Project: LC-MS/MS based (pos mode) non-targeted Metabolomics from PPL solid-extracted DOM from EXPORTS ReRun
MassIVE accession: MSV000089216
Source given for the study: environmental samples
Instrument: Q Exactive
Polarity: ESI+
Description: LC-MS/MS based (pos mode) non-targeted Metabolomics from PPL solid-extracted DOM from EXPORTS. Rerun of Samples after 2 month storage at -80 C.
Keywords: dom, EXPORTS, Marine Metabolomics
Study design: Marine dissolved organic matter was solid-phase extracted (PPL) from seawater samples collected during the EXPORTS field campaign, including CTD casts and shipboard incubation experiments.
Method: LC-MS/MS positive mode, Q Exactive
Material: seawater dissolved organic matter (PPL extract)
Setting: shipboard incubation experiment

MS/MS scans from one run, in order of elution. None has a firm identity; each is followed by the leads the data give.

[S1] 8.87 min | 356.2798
74.0971 / 100
218.1259 / 22
309.9007 / 16
218.1515 / 13
303.3285 / 12
57.0707 / 8 [C4H9+]
280.9478 / 7
219.8692 / 6
244.8887 / 6
63.9471 / 6
What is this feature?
Tentative composition C20H38NO4+. Confidence 0.86.

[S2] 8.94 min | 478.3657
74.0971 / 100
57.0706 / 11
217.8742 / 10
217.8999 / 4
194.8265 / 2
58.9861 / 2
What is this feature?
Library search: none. Tentative formulas, best first: C25H53NO5P+ (score 0.17, explains 47%). Small ions: 74.0971 C4H12N+.

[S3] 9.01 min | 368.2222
74.0971 / 100 [C4H12N+]
263.1061 / 17
57.0705 / 10 [C4H9+]
105.0339 / 8 [C7H5O+]
224.7610 / 7
89.0598 / 7
249.1266 / 6
95.0968 / 4
82.0531 / 4
80.9481 / 4
Best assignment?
Tentative composition C23H30NO3+. Confidence 0.77.

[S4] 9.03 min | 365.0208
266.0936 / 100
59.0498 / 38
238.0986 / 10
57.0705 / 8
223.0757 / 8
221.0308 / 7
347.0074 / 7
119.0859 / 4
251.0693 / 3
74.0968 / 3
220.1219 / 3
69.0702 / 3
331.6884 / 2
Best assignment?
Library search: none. No confident formula. Small ions: 59.0498 C3H7O+, 57.0705 C4H9+.

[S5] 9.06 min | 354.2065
74.0970 / 100 [C4H12N+]
57.0707 / 14 [C4H9+]
308.9005 / 11
218.8682 / 4
172.1169 / 3
98.0021 / 3
155.9753 / 3
What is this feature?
Tentative composition C22H28NO3+. Confidence 0.76.

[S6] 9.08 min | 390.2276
74.0970 / 100 [C4H12N+]
57.0705 / 13 [C4H9+]
334.1391 / 8
303.3314 / 6
177.0208 / 5
175.0156 / 5
135.8771 / 4
176.0183 / 4
178.0228 / 3
Which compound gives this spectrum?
Tentative composition C22H32NO5+. Another ion of the same compound would help confirm this. Confidence 0.73.

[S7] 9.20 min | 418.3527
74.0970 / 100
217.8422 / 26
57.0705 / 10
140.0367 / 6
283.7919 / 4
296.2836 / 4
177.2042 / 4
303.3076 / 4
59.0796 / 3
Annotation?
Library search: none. Tentative formulas, best first: C23H48NO5+ (score 0.58, explains 43%). Small ions: 74.0970 C4H12N+, 57.0705 C4H9+.

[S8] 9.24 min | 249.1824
249.1832 / 100 [C14H26NaO2+ (precursor)]
219.8811 / 15
81.0704 / 11 [C6H9+ (C8H17NaO2 lost)]
133.1015 / 11 [C10H13+ (C4H13NaO2 lost)]
189.1630 / 10
147.1166 / 10 [C11H15+ (C3H11NaO2 lost)]
69.0703 / 10 [C5H9+ (C9H17NaO2 lost)]
109.1011 / 10 [C8H13+ (C6H13NaO2 lost)]
95.0853 / 9 [C7H11+ (C7H15NaO2 lost)]
175.1110 / 9
119.0854 / 8 [C9H11+ (C5H15NaO2 lost)]
231.1370 / 8
107.0856 / 8 [C8H11+ (C6H15NaO2 lost)]
203.1429 / 6
121.1011 / 6 [C9H13+ (C5H13NaO2 lost)]
145.1003 / 6
137.0593 / 6
93.0698 / 6 [C7H9+ (C7H17NaO2 lost)]
175.0742 / 6
112.0577 / 5
105.0697 / 5 [C8H9+ (C6H17NaO2 lost)]
189.1246 / 5 [C11H18NaO+ (C3H8O lost)]
203.1773 / 5
171.9076 / 5
134.0630 / 5
142.9425 / 5
69.9525 / 4
What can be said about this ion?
Likely formula C14H26O2 ([M+Na]+, ion C14H26NaO2+). Another ion of the same compound would help confirm this. Confidence 0.89.

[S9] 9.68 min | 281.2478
105.0339 / 100
57.0706 / 97 [C4H9+]
95.0862 / 65 [C7H11+ (C11H22O2 lost)]
81.0707 / 56 [C6H9+]
69.0707 / 52 [C5H9+]
71.0862 / 47 [C5H11+]
109.1015 / 46 [C8H13+ (C10H20O2 lost)]
83.0859 / 44 [C6H11+ (C12H22O2 lost)]
67.0549 / 37 [C5H7+]
265.0856 / 36
97.1016 / 32 [C7H13+ (C11H20O2 lost)]
55.0550 / 23 [C4H7+]
93.0703 / 23 [C7H9+ (C11H24O2 lost)]
123.1170 / 22 [C9H15+ (C9H18O2 lost)]
105.0702 / 21 [C8H9+ (C10H24O2 lost)]
107.0856 / 20 [C8H11+ (C10H22O2 lost)]
121.1012 / 17 [C9H13+ (C9H20O2 lost)]
224.1098 / 16
119.0858 / 15 [C9H11+ (C9H22O2 lost)]
225.0547 / 15
133.1017 / 15 [C10H13+ (C8H20O2 lost)]
85.1019 / 15 [C6H13+ (C12H20O2 lost)]
247.0740 / 15
91.0543 / 14 [C7H7+ (C11H26O2 lost)]
225.0911 / 13
173.1187 / 11
100.9062 / 11
161.1334 / 11
239.1060 / 11
223.1109 / 10
239.1427 / 10
111.1168 / 10 [C8H15+ (C10H18O2 lost)]
137.0961 / 10 [C9H13O+ (C9H20O lost)]
53.0324 / 10
Annotation?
Ion formula C18H33O2+; adduct and structure open. Likely class: Fatty Acyls. Confidence 1.00.

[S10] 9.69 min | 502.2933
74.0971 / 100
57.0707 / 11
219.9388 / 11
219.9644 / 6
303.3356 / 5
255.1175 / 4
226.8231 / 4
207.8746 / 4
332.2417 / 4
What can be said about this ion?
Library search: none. Tentative formulas, best first: C25H45NO7P+ (score 0.46, explains 50%). Small ions: 74.0971 C4H12N+.

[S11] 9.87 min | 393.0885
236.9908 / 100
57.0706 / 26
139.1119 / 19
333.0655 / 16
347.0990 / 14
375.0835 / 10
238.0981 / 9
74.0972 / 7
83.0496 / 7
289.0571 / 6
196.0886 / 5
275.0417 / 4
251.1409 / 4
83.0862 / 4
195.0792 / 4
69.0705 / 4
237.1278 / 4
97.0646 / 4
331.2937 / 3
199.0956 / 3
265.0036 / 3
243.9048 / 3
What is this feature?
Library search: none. No confident formula. Small ions: 139.1119 C9H15O+, 83.0496 C5H7O+.

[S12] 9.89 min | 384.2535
74.0971 / 100 [C4H12N+]
343.1317 / 30
57.0706 / 11 [C4H9+]
80.9482 / 9
303.3304 / 4
82.9451 / 4
Best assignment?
[M+H]+ of C24H33NO3; probably guineensine, CC(C)CNC(=O)C=CC=CCCCCCCC=Cc1ccc2c(c1)OCO2 or a near isomer. Confidence 0.71.
Chance of each structure for C24H33NO3 [M+H]+: guineensine, CC(C)CNC(=O)C=CC=CCCCCCCC=Cc1ccc2c(c1)OCO2 47%; something else 53%

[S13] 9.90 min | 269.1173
237.0913 / 100 [C16H13O2+ (CH4O lost)]
209.0597 / 35 [C14H9O2+ (C3H8O lost)]
57.0705 / 28 [C4H9+]
195.0808 / 17 [C14H11O+ (C3H6O2 lost)]
117.9908 / 13
136.0014 / 13
69.0707 / 12 [C5H9+]
209.1330 / 11
213.0913 / 10 [C14H13O2+ (C3H4O lost)]
223.1492 / 9
107.0860 / 9 [C8H11+ (C9H6O3 lost)]
81.0706 / 9 [C6H9+ (C11H8O3 lost)]
109.1019 / 8
123.1175 / 8
71.0863 / 8 [C5H11+ (C12H6O3 lost)]
269.1212 / 8 [C17H17O3+ (precursor)]
227.1437 / 8
80.9486 / 8
117.0703 / 8 [C9H9+ (C8H8O3 lost)]
93.0701 / 7 [C7H9+ (C10H8O3 lost)]
119.9879 / 7
71.0498 / 7 [C4H7O+ (C13H10O2 lost)]
67.0548 / 7 [C5H7+]
209.0967 / 6 [C15H13O+ (C2H4O2 lost)]
95.0856 / 6 [C7H11+ (C10H6O3 lost)]
137.9982 / 6
83.0860 / 6 [C6H11+ (C11H6O3 lost)]
135.0803 / 6 [C9H11O+ (C8H6O2 lost)]
171.1174 / 6 [C13H15+ (C4H2O3 lost)]
55.0550 / 6 [C4H7+]
95.0499 / 5 [C6H7O+ (C11H10O2 lost)]
219.0818 / 5 [C16H11O+ (CH6O2 lost)]
105.0701 / 5 [C8H9+ (C9H8O3 lost)]
99.9808 / 5
131.0856 / 5 [C10H11+ (C7H6O3 lost)]
97.0654 / 5 [C6H9O+ (C11H8O2 lost)]
Which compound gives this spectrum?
Likely formula C17H16O3 ([M+H]+, ion C17H17O3+). Confidence 0.84.

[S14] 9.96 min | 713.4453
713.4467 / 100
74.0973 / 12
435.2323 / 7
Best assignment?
Ion formula C36H66NaO12+; adduct and structure open. Another ion of the same compound would help confirm this.

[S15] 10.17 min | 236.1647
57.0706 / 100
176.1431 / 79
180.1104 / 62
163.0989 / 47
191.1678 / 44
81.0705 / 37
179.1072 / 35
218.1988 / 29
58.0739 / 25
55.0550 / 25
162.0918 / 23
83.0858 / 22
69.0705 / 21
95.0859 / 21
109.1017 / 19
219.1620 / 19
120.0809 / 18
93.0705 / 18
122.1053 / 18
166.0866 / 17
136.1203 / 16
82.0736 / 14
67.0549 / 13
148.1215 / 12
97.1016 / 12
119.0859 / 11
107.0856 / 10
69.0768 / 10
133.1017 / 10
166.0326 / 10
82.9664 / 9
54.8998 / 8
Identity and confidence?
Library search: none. No confident formula. Mass differences fit C2H4O2 to 176.1431. Small ions: 133.1017 C10H13+, 120.0809 C8H10N+, 119.0859 C9H11+, 109.1017 C8H13+, 107.0856 C8H11+, 97.1016 C7H13+, 95.0859 C7H11+, 93.0705 C7H9+, 83.0858 C6H11+, 81.0705 C6H9+, 69.0705 C5H9+, 67.0549 C5H7+.

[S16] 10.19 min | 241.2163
69.0705 / 100 [C5H9+ (C10H20O2 lost)]
83.0860 / 56 [C6H11+ (C9H18O2 lost)]
95.0859 / 50 [C7H11+ (C8H18O2 lost)]
135.1166 / 48
191.1790 / 46
97.1015 / 44 [C7H13+ (C8H16O2 lost)]
57.0706 / 40 [C4H9+ (C11H20O2 lost)]
121.1014 / 39 [C9H13+ (C6H16O2 lost)]
107.0861 / 39 [C8H11+ (C7H18O2 lost)]
81.0706 / 36 [C6H9+ (C9H20O2 lost)]
55.0550 / 35 [C4H7+ (C11H22O2 lost)]
109.1010 / 33 [C8H13+ (C7H16O2 lost)]
93.0701 / 25 [C7H9+ (C8H20O2 lost)]
149.1324 / 25
67.0548 / 22 [C5H7+ (C10H22O2 lost)]
97.0650 / 21 [C6H9O+ (C9H20O lost)]
111.1171 / 21 [C8H15+ (C7H14O2 lost)]
209.1898 / 19 [C14H25O+ (CH4O lost)]
125.0961 / 14 [C8H13O+ (C7H16O lost)]
85.0648 / 12 [C5H9O+ (C10H20O lost)]
71.0862 / 12 [C5H11+ (C10H18O2 lost)]
139.1116 / 12 [C9H15O+ (C6H14O lost)]
111.0803 / 11 [C7H11O+ (C8H18O lost)]
79.0545 / 11 [C6H7+ (C9H22O2 lost)]
123.1169 / 11 [C9H15+ (C6H14O2 lost)]
199.1467 / 10
85.1018 / 10 [C6H13+ (C9H16O2 lost)]
185.1331 / 8
166.0783 / 7
71.0492 / 7 [C4H7O+ (C11H22O lost)]
57.0339 / 7 [C3H5O+ (C12H24O lost)]
171.1159 / 6
Annotation?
Likely formula C15H28O2 ([M+H]+, ion C15H29O2+). Likely class: Fatty Acyls. Confidence 0.77.
